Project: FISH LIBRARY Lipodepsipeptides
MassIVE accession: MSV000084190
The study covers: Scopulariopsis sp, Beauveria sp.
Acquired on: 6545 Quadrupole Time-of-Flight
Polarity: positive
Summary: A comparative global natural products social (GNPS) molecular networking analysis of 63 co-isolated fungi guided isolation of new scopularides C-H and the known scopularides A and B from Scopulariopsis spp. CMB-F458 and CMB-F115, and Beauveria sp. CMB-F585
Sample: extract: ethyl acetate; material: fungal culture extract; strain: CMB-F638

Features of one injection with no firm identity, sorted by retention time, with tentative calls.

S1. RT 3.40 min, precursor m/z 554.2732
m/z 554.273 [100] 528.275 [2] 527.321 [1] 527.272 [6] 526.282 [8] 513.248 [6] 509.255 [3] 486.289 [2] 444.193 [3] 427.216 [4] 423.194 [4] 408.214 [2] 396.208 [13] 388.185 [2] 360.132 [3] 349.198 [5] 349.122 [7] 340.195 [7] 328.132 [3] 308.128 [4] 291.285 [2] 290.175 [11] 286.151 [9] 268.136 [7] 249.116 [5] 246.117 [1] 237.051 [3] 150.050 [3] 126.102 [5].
Precursor loses CO to 526.282, CH3NO to 509.255, C6H10O4 to 408.214.

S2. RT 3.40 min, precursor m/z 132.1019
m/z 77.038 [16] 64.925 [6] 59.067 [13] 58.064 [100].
Ion formula C6H14NO2+; adduct and structure open. This scan alone may not settle the call.
Possible structures (probability): Alanine betaine, CC(C(=O)[O-])[N+](C)(C)C as [M+H]+ 0.30 | (2-methoxy-2-oxoethyl)-trimethylazanium, COC(=O)C[N+](C)(C)C as [M]+ 0.06 | Beta-alanine betaine, C[N+](C)(C)CCC(=O)[O-] as [M+H]+ 0.04 | (3-hydroxy-2-oxopropyl)-trimethylazanium, C[N+](C)(C)CC(=O)CO as [M]+ 0.03 | none of these 0.57
Assigned peaks: 58.064 C3H8N+ (C3H6O2 lost)

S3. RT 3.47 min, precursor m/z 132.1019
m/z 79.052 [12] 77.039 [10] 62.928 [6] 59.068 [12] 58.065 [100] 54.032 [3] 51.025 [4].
Ion formula C6H14NO2+; adduct and structure open. This scan alone may not settle the call.
Possible structures (probability): Alanine betaine, CC(C(=O)[O-])[N+](C)(C)C as [M+H]+ 0.30 | (2-methoxy-2-oxoethyl)-trimethylazanium, COC(=O)C[N+](C)(C)C as [M]+ 0.06 | Beta-alanine betaine, C[N+](C)(C)CCC(=O)[O-] as [M+H]+ 0.04 | (3-hydroxy-2-oxopropyl)-trimethylazanium, C[N+](C)(C)CC(=O)CO as [M]+ 0.03 | none of these 0.57
Assigned peaks: 58.065 C3H8N+ (C3H6O2 lost)

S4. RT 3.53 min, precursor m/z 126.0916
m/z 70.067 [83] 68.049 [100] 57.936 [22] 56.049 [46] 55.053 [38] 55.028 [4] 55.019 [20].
Ion formula C7H12NO+; adduct and structure open. This scan alone may not settle the call.
Possible structures for C7H11NO [M+H]+ (probability): CCC(=O)C1=NCCC1 0.15 | 3-prop-2-ynoxypyrrolidine, C#CCOC1CCNC1 0.05 | none of these 0.80
Assigned peaks: 55.019 C3H3O+ (C4H9N lost) | 55.053 C4H7+ (C3H5NO lost) | 56.049 C3H6N+ (C4H6O lost) | 68.049 C4H6N+ (C3H6O lost) | 70.067 C4H8N+ (C3H4O lost)

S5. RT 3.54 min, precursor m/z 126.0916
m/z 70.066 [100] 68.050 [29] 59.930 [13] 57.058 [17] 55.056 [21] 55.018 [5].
Likely formula C7H11NO ([M+H]+, ion C7H12NO+). This scan alone may not settle the call.
Possible structures for C7H11NO [M+H]+ (probability): 2-Ethyl-4,5-dimethyloxazole, CCc1nc(C)c(C)o1 0.27 | none of these 0.73
Assigned peaks: 55.018 C3H3O+ (C4H9N lost) | 68.050 C4H6N+ (C3H6O lost) | 70.066 C4H8N+ (C3H4O lost)

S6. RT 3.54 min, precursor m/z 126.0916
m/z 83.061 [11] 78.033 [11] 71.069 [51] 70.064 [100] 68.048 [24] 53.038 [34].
Likely formula C7H11NO ([M+H]+, ion C7H12NO+).
Possible structures for C7H11NO [M+H]+ (probability): CCC(=O)C1=NCCC1 0.17 | 3-prop-2-ynoxypyrrolidine, C#CCOC1CCNC1 0.05 | none of these 0.78
Assigned peaks: 53.038 C4H5+ (C3H7NO lost) | 68.048 C4H6N+ (C3H6O lost) | 70.064 C4H8N+ (C3H4O lost) | 78.033 C5H4N+ (C2H8O lost)

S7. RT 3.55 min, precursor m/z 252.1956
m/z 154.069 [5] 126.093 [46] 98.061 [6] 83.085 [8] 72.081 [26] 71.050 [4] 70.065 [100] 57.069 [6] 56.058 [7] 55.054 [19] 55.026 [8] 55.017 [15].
Formula candidates: C15H26NO2+ (score 0.76, explains 77%). The first would be C15H25NO2 as [M+H]+. Assuming C15H26NO2+: main product ions: 126.093 C7H12NO+, 98.061 C5H8NO+, 83.085 C6H11+, 72.081 C4H10N+, 71.050 C4H7O+, 70.065 C4H8N+, 57.069 C4H9+, 55.054 C4H7+, 55.017 C3H3O+.

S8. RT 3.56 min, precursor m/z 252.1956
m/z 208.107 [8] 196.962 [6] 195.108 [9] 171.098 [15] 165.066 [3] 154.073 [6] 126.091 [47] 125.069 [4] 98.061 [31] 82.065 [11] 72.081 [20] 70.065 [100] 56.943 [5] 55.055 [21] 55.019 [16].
Formula candidates: C15H26NO2+ (score 0.72, explains 66%). The first would be C15H25NO2 as [M+H]+. Assuming C15H26NO2+: fragment formulas: 126.091 C7H12NO+, 98.061 C5H8NO+, 82.065 C5H8N+, 72.081 C4H10N+, 70.065 C4H8N+, 55.055 C4H7+, 55.019 C3H3O+.

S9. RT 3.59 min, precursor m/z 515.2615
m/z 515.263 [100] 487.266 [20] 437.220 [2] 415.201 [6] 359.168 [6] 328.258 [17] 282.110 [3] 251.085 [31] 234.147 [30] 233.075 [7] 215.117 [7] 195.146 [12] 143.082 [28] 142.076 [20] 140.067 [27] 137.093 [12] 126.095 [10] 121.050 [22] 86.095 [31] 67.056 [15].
Precursor loses CO to 487.266. Small ions: 86.095 C5H12N+, 67.056 C5H7+.

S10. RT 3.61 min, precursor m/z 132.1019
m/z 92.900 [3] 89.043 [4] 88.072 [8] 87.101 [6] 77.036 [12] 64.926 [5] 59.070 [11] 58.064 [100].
Likely formula C6H13NO2 ([M+H]+, ion C6H14NO2+).
Assigned peaks: 58.064 C3H8N+ (C3H6O2 lost)

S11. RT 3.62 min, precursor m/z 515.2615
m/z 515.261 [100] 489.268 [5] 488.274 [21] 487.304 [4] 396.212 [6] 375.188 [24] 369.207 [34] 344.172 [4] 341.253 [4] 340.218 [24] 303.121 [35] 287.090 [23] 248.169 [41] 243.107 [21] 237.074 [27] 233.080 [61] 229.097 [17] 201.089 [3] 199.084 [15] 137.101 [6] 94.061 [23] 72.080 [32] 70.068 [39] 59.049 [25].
Precursor loses C6H10O4 to 369.207. Small ions: 72.080 C4H10N+, 59.049 C3H7O+.

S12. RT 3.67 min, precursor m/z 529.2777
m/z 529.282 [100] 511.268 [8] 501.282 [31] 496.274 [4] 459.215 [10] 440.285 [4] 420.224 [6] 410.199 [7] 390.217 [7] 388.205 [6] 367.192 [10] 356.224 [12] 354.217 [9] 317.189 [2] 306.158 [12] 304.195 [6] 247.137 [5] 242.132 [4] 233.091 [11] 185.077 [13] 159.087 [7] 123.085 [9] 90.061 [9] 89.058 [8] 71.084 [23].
Precursor loses H2O to 511.268, CO to 501.282. Small ions: 89.058 C4H9O2+, 71.084 C5H11+. Formula candidates: C31H37N4O4+ (score 0.11, explains 91%).

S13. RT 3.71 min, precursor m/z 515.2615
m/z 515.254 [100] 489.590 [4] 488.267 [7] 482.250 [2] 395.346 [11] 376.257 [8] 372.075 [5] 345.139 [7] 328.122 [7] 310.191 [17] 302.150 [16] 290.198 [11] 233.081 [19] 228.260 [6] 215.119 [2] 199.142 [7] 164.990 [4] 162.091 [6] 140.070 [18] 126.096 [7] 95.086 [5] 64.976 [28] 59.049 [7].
Small ions: 95.086 C7H11+, 59.049 C3H7O+.

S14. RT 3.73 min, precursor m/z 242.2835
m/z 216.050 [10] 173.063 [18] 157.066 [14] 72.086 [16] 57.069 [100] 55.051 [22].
Ion formula C16H36N+; adduct and structure open. Likely class: Organonitrogen compounds. This scan alone may not settle the call.
Assigned peaks: 57.069 C4H9+

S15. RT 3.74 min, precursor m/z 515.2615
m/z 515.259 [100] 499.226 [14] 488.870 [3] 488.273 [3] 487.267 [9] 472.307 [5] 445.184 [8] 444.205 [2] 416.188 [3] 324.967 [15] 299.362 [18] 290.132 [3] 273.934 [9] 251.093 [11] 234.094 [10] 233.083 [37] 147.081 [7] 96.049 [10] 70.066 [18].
Precursor loses CO to 487.267. Small ions: 70.066 C4H8N+.

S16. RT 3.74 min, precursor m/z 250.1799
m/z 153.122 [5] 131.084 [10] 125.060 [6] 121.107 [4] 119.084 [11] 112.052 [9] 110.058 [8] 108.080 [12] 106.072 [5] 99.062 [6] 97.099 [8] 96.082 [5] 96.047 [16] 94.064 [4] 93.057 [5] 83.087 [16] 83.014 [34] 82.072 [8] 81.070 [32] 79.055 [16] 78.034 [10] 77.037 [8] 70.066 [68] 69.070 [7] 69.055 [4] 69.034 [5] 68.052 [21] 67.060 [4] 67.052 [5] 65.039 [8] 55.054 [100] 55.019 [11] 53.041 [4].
Likely formula C15H23NO2 ([M+H]+, ion C15H24NO2+).
Possible structures for C15H23NO2 [M+H]+ (probability): 1-(2,3-dihydro-1H-pyrrol-1-yl)-2-methyldec-8-ene-1,3-dione, CC=CCCCCC(=O)C(C)C(=O)N1C=CCC1 0.17 | none of these 0.83
Assigned peaks: 55.019 C3H3O+ | 55.054 C4H7+ | 65.039 C5H5+ | 67.052 C5H7+ | 69.034 C4H5O+ | 69.070 C5H9+ | 70.066 C4H8N+ | 77.037 C6H5+ | 78.034 C5H4N+ | 79.055 C6H7+ | 81.070 C6H9+ | 83.014 C4H3O2+ | 83.087 C6H11+ | 96.082 C6H10N+ | 97.099 C7H13+ | 108.080 C7H10N+ | 110.058 C6H8NO+ | 119.084 C9H11+ | 125.060 C7H9O2+ | 131.084 C10H11+
